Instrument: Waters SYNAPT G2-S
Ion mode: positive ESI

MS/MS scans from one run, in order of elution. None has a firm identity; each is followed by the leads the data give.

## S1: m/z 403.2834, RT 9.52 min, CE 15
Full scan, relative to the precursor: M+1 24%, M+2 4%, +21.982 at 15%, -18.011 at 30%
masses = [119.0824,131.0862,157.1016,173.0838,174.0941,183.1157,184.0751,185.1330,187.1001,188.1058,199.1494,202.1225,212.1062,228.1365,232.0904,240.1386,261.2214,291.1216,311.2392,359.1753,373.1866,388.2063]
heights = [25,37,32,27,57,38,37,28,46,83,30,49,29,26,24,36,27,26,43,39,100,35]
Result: Unknown.

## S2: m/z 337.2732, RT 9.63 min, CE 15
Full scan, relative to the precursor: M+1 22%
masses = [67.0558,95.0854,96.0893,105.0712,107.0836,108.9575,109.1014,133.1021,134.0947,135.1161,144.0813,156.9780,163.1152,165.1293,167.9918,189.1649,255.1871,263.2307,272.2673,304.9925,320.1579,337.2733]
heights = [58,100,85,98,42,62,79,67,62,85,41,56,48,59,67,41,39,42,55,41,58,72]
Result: Fragment formulas: 189.1649 C14H21+, 135.1161 C10H15+, 133.1021 C10H13+, 109.1014 C8H13+, 95.0854 C7H11+. Composition C21H37O3+; not identified further. Some main peaks are unassigned, so the spectrum may be mixed.

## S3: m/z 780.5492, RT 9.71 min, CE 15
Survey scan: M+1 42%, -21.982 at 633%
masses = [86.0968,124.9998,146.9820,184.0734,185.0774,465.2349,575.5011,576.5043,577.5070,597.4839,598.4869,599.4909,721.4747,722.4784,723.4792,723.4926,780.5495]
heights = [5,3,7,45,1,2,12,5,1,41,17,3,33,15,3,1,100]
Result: Fragment formulas: 575.5011 C35H68NaO4+, 146.9820 C2H5NaO4P+, 86.0968 C5H12N+. Ion formula probably C42H80NNaO8P+. Class: Glycerophospholipids. Estimated probability 0.62.

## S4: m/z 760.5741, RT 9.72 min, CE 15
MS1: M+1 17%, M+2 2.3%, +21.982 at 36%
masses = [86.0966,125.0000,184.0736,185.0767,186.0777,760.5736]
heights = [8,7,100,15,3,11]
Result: A weak lead: PC 34:2, C42H80NO8P, [M+H]+. The selected precursor is its M+2 isotope peak. Estimated probability 0.50.

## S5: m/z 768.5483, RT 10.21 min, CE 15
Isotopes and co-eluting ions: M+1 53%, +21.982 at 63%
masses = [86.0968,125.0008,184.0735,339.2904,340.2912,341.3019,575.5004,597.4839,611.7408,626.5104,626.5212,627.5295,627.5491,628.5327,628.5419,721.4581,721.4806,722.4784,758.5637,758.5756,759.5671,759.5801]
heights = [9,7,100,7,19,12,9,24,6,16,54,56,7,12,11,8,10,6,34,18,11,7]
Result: Fragments: 628.5419 C37H75NO4P+, 626.5104 C33H73NO7P+, 597.4839 C32H70O7P+, 184.0735 C5H15NO4P+, 125.0008 C2H6O4P+, 86.0968 C5H12N+. Ion formula probably C43H79NO8P+. Class: Glycerophospholipids. Estimated probability 0.72.

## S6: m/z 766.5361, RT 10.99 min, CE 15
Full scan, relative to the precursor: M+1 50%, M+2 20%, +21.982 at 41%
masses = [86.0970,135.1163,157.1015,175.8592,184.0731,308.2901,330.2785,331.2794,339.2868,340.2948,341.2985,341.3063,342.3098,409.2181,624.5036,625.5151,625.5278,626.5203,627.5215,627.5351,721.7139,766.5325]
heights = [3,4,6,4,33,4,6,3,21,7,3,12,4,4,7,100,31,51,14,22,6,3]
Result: Peaks explained: 627.5351 C41H71O4+, 341.3063 C21H41O3+, 184.0731 C5H15NO4P+, 157.1015 C12H13+. Composition C43H77NO8P+; not identified further.

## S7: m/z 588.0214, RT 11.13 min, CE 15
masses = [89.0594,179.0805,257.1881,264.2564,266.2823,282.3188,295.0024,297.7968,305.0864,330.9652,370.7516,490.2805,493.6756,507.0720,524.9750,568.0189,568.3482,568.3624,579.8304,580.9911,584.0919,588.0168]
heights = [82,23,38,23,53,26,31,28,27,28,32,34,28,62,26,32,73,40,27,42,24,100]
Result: Neutral losses: HF to 568.0189. The spectrum may be mixed.

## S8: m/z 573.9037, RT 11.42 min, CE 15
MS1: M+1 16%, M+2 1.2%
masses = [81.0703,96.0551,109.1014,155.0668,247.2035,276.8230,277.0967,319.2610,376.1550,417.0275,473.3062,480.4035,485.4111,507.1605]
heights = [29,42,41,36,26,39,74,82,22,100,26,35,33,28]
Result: Unassigned.

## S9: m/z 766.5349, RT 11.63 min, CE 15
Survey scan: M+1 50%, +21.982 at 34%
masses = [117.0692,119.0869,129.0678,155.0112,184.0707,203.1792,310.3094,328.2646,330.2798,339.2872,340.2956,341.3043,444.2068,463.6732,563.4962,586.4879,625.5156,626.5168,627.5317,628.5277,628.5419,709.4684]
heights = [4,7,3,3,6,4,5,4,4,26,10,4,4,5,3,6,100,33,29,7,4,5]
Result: Fragments: 330.2798 C22H36NO+, 117.0692 C9H9+. Composition C43H77NO8P+; not identified further.

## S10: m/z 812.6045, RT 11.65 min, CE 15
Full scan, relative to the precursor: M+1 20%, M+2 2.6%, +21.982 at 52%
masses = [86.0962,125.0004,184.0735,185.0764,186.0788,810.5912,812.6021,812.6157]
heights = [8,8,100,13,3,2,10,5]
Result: Probably PC 38:4, C46H84NO8P, as [M+H]+. The selected precursor is its M+2 isotope peak. Estimated probability 0.84.

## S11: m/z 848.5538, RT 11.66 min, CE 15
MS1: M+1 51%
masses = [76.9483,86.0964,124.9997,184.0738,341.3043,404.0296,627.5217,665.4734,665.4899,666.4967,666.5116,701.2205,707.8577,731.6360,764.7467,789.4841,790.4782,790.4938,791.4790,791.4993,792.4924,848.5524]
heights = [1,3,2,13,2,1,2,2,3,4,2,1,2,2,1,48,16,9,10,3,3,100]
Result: Neutral losses: C3H9N to 789.4841.

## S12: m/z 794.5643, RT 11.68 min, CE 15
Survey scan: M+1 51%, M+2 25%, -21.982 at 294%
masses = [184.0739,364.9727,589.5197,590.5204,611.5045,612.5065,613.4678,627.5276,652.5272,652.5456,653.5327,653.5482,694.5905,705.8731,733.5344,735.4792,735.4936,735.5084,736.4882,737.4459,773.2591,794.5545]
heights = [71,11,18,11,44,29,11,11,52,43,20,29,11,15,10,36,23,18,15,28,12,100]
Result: Neutral losses: C3H9N to 735.4936, C2H8NO4P to 653.5482.

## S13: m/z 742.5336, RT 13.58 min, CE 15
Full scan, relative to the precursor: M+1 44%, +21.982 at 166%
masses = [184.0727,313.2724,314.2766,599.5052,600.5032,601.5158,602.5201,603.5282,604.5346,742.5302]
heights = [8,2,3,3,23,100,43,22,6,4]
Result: Neutral losses: C2H8NO4P to 601.5158. Composition C41H77NO8P+; not identified further.

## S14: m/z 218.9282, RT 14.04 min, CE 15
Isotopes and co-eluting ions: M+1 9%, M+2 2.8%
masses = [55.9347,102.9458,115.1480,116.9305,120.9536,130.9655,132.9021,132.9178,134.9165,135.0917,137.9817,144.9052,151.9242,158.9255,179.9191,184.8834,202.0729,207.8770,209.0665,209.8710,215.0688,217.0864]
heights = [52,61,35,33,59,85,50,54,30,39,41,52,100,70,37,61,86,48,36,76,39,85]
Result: Unknown.
